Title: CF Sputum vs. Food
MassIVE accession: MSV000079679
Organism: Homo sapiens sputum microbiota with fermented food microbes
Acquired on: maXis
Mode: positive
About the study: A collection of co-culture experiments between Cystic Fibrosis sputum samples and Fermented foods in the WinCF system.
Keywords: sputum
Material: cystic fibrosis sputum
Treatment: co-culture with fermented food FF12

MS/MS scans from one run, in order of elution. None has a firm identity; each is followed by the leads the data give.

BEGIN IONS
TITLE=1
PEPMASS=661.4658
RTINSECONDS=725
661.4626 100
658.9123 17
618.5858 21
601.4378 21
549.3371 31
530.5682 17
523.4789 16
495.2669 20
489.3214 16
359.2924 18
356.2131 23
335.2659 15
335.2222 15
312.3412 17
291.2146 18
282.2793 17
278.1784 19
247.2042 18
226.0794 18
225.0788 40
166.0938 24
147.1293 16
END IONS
Best ion formula, uncertain: C37H66NaO8+. Another ion of the same compound would help confirm this.

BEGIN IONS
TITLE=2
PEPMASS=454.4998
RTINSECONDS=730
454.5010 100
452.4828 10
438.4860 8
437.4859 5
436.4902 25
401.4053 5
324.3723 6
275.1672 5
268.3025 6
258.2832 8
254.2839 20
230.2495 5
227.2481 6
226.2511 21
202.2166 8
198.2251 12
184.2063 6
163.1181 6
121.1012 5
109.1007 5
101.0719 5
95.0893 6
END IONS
Best ion formula, uncertain: C30H64NO+. This scan alone may not settle the call.

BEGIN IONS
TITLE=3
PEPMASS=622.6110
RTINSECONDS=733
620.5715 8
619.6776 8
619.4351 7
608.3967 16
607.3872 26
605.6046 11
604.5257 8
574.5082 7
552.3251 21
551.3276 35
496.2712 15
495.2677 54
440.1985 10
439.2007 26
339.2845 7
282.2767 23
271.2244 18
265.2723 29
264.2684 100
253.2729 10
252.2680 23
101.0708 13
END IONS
A weak lead: Cer 40:1;O2, C40H79NO3, [M+H]+. Much of the strong signal is not assigned to this ion.
